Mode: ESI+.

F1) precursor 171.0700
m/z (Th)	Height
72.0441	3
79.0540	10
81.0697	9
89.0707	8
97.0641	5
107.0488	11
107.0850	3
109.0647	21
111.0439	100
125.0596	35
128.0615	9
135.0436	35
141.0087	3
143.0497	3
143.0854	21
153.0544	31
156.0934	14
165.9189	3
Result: Low-mass fragments fit 109.0647 C7H9O+, 81.0697 C6H9+, 79.0540 C6H7+. It comes off at 3.6 min.

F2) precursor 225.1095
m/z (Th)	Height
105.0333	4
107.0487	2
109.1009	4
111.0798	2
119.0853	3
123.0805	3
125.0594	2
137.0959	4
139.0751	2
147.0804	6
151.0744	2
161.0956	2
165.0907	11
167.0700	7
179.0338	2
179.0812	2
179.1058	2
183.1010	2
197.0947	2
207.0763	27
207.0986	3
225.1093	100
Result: Best ion formula, uncertain: C10H18NaO4+. The call may need more than this one scan. Estimated probability 0.74. It comes off at 3.7 min.
Assigned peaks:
m/z 105.0333 C7H5O+
m/z 107.0487 C7H7O+
m/z 109.1009 C8H13+
m/z 111.0798 C7H11O+
m/z 119.0853 C9H11+
m/z 123.0805 C8H11O+
m/z 125.0594 C7H9O2+
m/z 137.0959 C9H13O+ (CH5NaO3 lost)
m/z 139.0751 C8H11O2+ (C2H7NaO2 lost)
m/z 147.0804 C10H11O+ (H7NaO3 lost)
m/z 151.0744 C9H11O2+ (CH7NaO2 lost)
m/z 165.0907 C10H13O2+ (H5NaO2 lost)
m/z 183.1010 C10H15O3+ (H3NaO lost)
m/z 207.0986 C10H16NaO3+ (H2O lost)
m/z 225.1093 C10H18NaO4+ precursor

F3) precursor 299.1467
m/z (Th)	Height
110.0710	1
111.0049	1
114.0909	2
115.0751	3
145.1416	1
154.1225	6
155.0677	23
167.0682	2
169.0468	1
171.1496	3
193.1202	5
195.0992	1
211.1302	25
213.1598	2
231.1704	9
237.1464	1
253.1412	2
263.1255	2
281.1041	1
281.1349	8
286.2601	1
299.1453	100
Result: Best ion formula, uncertain: C13H24NaO6+. Estimated probability 0.61. It comes off at 3.7 min.
Assigned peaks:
m/z 111.0049 C3H4NaO3+
m/z 115.0751 C6H11O2+
m/z 155.0677 C6H12NaO3+
m/z 167.0682 C7H12NaO3+
m/z 193.1202 C10H18NaO2+
m/z 211.1302 C10H20NaO3+ (C3H4O3 lost)
m/z 253.1412 C12H22NaO4+ (CH2O2 lost)
m/z 281.1349 C13H22NaO5+ (H2O lost)
m/z 299.1453 C13H24NaO6+ precursor

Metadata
MS platform: LTQ Orbitrap Elite
Sample metadata: run type: blank
Title: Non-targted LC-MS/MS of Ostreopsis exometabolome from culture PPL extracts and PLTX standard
